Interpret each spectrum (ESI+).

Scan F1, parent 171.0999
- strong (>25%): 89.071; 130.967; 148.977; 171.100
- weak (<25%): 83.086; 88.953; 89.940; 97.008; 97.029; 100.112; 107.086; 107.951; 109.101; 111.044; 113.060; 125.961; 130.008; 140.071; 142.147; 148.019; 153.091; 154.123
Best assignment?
Low-mass fragments fit 109.101 C8H13+, 107.086 C8H11+, 83.086 C6H11+. Retention 198 s.

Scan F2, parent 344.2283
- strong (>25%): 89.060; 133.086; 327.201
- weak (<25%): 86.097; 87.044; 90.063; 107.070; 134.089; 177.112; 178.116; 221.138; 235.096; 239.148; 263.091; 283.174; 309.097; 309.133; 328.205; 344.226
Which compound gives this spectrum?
Low-mass fragments fit 89.060 C4H9O2+. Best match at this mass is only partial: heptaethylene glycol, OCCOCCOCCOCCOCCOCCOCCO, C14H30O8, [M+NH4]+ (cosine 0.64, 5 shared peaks). Retention 199 s.

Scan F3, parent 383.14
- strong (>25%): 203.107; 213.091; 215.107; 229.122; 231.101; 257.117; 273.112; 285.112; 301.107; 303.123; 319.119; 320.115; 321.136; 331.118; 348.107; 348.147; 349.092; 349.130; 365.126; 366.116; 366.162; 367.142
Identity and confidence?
Reads as metal adduct ion. Confidence 0.67. Retention 199 s.

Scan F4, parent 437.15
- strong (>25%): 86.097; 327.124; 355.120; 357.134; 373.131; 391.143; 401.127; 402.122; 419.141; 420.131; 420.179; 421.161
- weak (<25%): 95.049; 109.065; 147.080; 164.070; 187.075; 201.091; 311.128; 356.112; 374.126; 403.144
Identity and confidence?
Low-mass fragments fit 86.097 C5H12N+. Retention 199 s.

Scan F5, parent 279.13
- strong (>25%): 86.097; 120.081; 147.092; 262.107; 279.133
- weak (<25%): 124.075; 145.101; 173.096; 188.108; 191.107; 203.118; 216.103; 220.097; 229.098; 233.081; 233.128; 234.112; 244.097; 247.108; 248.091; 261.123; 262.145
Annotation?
Low-mass fragments fit 120.081 C8H10N+, 86.097 C5H12N+. Retention 199 s.

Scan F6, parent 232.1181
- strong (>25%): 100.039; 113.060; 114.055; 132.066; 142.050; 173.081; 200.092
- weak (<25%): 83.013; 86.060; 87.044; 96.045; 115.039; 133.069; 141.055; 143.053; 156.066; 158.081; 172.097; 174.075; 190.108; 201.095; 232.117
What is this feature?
Low-mass fragments fit 142.050 C6H8NO3+, 132.066 C5H10NO3+, 115.039 C5H7O3+, 114.055 C5H8NO2+, 100.039 C4H6NO2+, 87.044 C4H7O2+, 86.060 C4H8NO+, 83.013 C4H3O2+. Retention 200 s.

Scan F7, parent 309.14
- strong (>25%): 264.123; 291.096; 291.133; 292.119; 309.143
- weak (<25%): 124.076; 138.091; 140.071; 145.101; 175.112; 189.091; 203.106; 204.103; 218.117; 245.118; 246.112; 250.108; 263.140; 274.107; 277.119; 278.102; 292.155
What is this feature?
Reads as calcium adduct ion (CaC12H29O4S+). Confidence 0.53. Retention 200 s.

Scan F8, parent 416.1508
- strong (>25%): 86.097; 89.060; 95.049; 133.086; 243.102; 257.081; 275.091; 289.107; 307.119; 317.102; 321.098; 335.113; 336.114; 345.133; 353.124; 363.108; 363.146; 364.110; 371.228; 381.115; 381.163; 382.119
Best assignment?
Low-mass fragments fit 89.060 C4H9O2+, 86.097 C5H12N+. Retention 200 s.

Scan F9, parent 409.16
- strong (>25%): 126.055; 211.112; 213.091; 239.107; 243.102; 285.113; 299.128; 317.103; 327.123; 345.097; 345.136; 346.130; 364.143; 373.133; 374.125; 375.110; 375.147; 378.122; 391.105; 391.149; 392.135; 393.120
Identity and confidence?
Unknown. Retention 201 s.

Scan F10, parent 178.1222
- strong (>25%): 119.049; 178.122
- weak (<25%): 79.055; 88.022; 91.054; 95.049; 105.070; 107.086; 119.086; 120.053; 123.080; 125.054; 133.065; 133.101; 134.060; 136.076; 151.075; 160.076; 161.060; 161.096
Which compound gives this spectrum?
Low-mass fragments fit 133.101 C10H13+, 119.086 C9H11+, 105.070 C8H9+, 91.054 C7H7+. Retention 201 s.

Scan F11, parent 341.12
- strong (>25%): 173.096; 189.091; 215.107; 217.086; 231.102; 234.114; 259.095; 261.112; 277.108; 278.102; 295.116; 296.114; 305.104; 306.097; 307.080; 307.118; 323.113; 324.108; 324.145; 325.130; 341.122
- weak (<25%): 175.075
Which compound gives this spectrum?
Unknown. Retention 202 s.

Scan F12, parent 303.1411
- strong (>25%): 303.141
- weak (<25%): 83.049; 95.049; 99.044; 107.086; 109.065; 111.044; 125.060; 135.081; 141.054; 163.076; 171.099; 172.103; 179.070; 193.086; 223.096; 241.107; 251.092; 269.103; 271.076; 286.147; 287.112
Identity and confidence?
Low-mass fragments fit 107.086 C8H11+. Retention 202 s.

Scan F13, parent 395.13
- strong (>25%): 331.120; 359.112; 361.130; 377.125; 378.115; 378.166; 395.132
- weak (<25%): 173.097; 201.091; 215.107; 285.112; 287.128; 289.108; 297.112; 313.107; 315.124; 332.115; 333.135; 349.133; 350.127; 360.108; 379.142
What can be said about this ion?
Reads as metal adduct ion. Confidence 0.71. Retention 203 s.

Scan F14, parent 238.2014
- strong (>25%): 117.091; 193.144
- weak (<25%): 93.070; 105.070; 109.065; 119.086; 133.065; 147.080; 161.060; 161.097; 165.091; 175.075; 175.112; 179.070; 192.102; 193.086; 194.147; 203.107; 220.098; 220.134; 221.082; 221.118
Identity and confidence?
Not annotated. Retention 204 s.

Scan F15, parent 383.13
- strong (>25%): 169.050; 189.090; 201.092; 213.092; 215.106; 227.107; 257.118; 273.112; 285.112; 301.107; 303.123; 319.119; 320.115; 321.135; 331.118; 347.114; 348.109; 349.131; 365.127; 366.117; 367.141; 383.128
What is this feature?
Reads as calcium adduct ion (CaC16H27N2O4S+). Confidence 0.70. Retention 205 s.

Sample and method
Source given for the study: environmental samples
Instrument: Q Exactive
Preparation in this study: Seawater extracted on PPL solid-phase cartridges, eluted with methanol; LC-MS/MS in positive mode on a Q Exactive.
Material: seawater dissolved organic matter
Extract: PPL solid-phase extraction
Method: positive mode
Study: Marine DOM Hawaii K-Bay Survey
